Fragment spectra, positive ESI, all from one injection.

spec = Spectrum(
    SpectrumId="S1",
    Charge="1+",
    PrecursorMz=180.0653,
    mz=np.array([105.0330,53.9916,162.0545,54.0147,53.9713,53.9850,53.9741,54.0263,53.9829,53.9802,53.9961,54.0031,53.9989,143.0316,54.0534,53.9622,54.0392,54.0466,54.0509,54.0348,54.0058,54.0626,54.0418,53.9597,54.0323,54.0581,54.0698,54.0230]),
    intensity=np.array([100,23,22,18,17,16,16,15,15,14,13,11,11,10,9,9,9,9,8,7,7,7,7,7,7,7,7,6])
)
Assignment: Tentatively Hippuric acid, O=C(O)CNC(=O)c1ccccc1 or a related isomer (C9H9NO3, [M+H]+). Some main peaks are unassigned, so the spectrum may be mixed. tR 7.3 min.

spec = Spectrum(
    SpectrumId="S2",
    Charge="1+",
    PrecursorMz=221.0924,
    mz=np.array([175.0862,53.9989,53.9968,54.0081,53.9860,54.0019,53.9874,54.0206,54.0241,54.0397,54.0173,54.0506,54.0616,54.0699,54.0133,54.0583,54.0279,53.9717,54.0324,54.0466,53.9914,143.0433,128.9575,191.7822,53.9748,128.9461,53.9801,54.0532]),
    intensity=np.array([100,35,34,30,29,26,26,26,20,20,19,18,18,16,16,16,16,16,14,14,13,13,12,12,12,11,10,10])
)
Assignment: Tentatively 5-hydroxy-l-tryptophan, NC(Cc1c[nH]c2ccc(O)cc12)C(=O)O or a related isomer (C11H12N2O3, [M+H]+). Some main peaks are unassigned, so the spectrum may be mixed. tR 2.3 min.

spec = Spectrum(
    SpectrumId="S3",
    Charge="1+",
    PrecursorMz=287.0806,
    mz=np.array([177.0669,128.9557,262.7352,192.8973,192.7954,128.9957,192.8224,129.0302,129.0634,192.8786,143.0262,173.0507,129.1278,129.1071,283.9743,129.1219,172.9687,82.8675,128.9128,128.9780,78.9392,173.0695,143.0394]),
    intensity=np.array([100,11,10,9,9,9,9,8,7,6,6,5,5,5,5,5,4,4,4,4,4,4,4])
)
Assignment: Ion C9H21O6P2+, likely [M+H]+ of C9H20O6P2; structure open. tR 11.7 min.
Chance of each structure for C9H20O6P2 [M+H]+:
  CCC1(COP(C)(=O)OC)COP(C)(=O)OC1: 46%
  something else: 54%
Annotated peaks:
  m/z 129.1278 C8H17O+
  m/z 177.0669 C7H14O3P+

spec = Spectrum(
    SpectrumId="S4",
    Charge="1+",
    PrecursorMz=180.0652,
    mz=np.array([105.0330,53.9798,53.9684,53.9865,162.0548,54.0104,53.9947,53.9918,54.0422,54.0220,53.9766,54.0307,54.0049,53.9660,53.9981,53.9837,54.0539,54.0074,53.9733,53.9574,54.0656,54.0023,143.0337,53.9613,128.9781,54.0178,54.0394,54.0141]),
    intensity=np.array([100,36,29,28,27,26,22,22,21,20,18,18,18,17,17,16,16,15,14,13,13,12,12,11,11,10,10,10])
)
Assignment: Tentatively Hippuric acid, O=C(O)CNC(=O)c1ccccc1 or a related isomer (C9H9NO3, [M+H]+). Some main peaks are unassigned, so the spectrum may be mixed. tR 9.8 min.

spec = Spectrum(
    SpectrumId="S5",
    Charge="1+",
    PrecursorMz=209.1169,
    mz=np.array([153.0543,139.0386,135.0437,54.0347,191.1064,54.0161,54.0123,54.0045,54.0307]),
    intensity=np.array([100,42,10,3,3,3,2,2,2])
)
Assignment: Ion C12H17O3+, likely [M+H]+ of C12H16O3; structure open. tR 9.6 min.
Annotated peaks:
  m/z 135.0437 C8H7O2+
  m/z 139.0386 C7H7O3+
  m/z 153.0543 C8H9O3+

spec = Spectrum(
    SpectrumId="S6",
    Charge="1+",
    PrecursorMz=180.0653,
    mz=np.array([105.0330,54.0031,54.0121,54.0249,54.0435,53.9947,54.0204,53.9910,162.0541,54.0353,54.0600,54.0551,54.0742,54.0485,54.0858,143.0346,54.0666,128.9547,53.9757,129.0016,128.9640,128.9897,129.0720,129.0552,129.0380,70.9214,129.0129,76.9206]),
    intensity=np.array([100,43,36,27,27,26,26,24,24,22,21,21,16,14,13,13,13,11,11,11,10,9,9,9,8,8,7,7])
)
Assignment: The ion is C9H10NO3+. A better scan would help confirm this. Some main peaks are unassigned, so the spectrum may be mixed. tR 6.5 min.

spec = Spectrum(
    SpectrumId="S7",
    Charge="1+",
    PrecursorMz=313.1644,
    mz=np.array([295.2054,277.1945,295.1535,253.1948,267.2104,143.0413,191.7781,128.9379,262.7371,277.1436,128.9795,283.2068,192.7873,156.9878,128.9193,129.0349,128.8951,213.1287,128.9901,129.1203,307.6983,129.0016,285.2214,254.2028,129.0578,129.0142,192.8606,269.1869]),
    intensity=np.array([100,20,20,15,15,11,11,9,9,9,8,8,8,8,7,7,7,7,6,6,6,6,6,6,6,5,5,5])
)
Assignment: The ion is C16H25O6+. A better scan would help confirm this. Some main peaks are unassigned, so the spectrum may be mixed. tR 6.8 min.

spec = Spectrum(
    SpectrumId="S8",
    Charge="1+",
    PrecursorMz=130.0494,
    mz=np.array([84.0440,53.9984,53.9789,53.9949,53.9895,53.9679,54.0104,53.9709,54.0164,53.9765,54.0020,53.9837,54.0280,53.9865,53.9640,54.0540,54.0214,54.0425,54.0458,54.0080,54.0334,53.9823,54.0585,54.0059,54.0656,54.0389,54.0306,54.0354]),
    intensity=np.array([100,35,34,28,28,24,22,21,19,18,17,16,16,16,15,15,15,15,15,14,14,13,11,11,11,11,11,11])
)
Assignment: Ion formula probably C5H8NO3+. A better scan would help confirm this. Some main peaks are unassigned, so the spectrum may be mixed. tR 6.9 min.

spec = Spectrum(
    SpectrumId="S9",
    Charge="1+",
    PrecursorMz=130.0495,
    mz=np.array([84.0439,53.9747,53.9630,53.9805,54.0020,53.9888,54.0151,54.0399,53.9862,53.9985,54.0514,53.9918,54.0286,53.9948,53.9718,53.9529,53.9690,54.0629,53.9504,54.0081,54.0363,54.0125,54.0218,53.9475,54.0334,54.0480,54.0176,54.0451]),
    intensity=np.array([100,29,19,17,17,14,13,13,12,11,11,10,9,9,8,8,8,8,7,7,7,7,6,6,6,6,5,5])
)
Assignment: The ion is C5H8NO3+. A better scan would help confirm this. Some main peaks are unassigned, so the spectrum may be mixed. tR 6.1 min.

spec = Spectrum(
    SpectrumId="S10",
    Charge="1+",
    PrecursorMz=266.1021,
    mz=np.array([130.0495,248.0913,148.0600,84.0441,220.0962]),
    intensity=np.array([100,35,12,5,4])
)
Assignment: [M+H]+ of C13H15NO5, probably N-Phenylacetylglutamic acid, O=C(O)CCC(NC(=O)Cc1ccccc1)C(=O)O. tR 5.5 min.
Chance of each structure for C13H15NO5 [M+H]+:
  N-Phenylacetylglutamic acid, O=C(O)CCC(NC(=O)Cc1ccccc1)C(=O)O: 79%
  something else: 21%
Annotated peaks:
  m/z 84.0441 C4H6NO+
  m/z 130.0495 C5H8NO3+
  m/z 148.0600 C5H10NO4+ (*NC(CCC(=O)O)C(=O)O)
  m/z 220.0962 C12H14NO3+
  m/z 248.0913 C13H14NO4+

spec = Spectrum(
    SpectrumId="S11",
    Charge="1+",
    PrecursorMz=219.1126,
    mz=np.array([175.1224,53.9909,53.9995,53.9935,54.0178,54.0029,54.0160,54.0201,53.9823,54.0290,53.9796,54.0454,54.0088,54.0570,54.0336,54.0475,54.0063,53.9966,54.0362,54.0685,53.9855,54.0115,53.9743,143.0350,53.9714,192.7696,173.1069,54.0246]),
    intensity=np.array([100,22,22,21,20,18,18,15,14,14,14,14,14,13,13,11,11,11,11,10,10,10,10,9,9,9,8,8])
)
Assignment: Ion C12H15N2O2+, likely [M+H]+ of C12H14N2O2; structure open. Some main peaks are unassigned, so the spectrum may be mixed. tR 3.3 min.

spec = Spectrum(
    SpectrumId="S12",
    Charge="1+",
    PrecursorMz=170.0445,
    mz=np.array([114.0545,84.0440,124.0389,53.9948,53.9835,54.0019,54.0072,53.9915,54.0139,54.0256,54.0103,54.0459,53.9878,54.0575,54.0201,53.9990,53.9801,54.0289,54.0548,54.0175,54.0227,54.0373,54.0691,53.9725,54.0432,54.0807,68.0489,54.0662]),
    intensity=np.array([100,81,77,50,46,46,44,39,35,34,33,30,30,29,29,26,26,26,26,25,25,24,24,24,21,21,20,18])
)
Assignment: Ion C7H8NO4+, likely [M+H]+ of C7H7NO4; structure open. Some main peaks are unassigned, so the spectrum may be mixed. tR 5.4 min.

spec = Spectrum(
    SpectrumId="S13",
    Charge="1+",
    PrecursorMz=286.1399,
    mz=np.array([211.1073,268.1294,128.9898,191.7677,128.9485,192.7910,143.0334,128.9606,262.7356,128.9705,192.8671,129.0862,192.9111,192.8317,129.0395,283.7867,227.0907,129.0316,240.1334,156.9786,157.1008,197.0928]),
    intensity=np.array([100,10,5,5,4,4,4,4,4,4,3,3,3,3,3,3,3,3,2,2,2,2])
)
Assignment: Ion C12H20N3O5+, likely [M+H]+ of C12H19N3O5; structure open. tR 3.9 min.
Chance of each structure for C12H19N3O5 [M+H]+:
  CCN1C(=O)N(CCC(=O)NCC(=O)O)C(=O)C1(C)C (in silico): 10%
  NC(=O)C1CCN(C(=O)CCC(=O)NCC(=O)O)CC1 (in silico): 3%
  something else: 87%
Annotated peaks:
  m/z 211.1073 C10H15N2O3+
  m/z 268.1294 C12H18N3O4+

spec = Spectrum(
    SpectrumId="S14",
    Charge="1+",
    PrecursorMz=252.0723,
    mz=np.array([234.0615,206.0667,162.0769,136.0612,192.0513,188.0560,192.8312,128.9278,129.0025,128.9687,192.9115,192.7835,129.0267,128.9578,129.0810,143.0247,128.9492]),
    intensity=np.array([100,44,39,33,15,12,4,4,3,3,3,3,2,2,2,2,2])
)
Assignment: [M+H]+ of C9H9N5O4; best candidate, uncertain: 2-(9H-purin-6-ylamino)butanedioic acid, O=C(O)CC(Nc1ncnc2[nH]cnc12)C(=O)O. tR 2.8 min.
Chance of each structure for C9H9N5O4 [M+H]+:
  2-(9H-purin-6-ylamino)butanedioic acid, O=C(O)CC(Nc1ncnc2[nH]cnc12)C(=O)O: 65%
  something else: 35%
Annotated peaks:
  m/z 136.0612 C5H6N5+
  m/z 162.0769 C7H8N5+
  m/z 188.0560 C8H6N5O+
  m/z 192.0513 C7H6N5O2+
  m/z 206.0667 C8H8N5O2+
  m/z 234.0615 C9H8N5O3+

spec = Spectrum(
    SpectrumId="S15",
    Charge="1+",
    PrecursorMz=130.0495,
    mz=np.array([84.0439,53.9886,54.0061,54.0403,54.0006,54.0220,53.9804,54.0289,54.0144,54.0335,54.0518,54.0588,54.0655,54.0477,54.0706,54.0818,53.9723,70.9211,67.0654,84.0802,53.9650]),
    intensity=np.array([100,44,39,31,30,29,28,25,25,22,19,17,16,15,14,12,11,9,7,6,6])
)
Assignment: The ion is C5H8NO3+. A better scan would help confirm this. Some main peaks are unassigned, so the spectrum may be mixed. tR 2.9 min.

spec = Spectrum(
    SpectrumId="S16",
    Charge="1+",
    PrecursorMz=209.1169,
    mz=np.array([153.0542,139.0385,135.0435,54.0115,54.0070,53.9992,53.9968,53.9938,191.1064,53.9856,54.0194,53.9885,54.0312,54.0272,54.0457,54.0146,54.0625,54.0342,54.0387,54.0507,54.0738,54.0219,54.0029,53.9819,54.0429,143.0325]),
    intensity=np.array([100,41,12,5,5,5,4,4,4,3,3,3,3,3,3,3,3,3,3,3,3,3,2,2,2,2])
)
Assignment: The ion is C12H17O3+. A better scan would help confirm this. tR 8.7 min.
Annotated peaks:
  m/z 135.0435 C8H7O2+
  m/z 139.0385 C7H7O3+
  m/z 153.0542 C8H9O3+

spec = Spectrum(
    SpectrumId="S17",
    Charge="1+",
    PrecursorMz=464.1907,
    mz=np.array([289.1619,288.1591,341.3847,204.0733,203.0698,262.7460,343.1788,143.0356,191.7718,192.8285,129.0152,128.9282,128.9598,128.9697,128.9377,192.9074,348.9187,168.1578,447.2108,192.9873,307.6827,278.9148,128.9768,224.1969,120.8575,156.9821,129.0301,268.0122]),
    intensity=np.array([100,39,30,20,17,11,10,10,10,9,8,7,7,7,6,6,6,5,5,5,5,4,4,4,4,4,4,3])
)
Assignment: Ion formula probably C23H30NO9+. A better scan would help confirm this. tR 7.0 min.

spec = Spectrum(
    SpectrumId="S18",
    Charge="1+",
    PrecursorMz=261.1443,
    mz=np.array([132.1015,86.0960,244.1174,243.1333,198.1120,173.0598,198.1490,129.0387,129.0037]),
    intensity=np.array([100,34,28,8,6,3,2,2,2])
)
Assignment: Tentatively 2-[[(4S)-4-amino-4-carboxybutanoyl]amino]hexanoic acid, CCCCC(NC(=O)CCC(N)C(=O)O)C(=O)O or a related isomer (C11H20N2O5, [M+H]+). tR 3.9 min.
Annotated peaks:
  m/z 86.0960 C5H12N+
  m/z 132.1015 C6H14NO2+
  m/z 198.1120 C10H16NO3+
  m/z 243.1333 C11H19N2O4+
  m/z 244.1174 C11H18NO5+

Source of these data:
Source: Homo sapiens
MS platform: LTQ Orbitrap
Treatment: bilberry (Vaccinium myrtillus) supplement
Time: 24 h
Material: urine
Method: positive ionization, DDA, LTQ Orbitrap
Title: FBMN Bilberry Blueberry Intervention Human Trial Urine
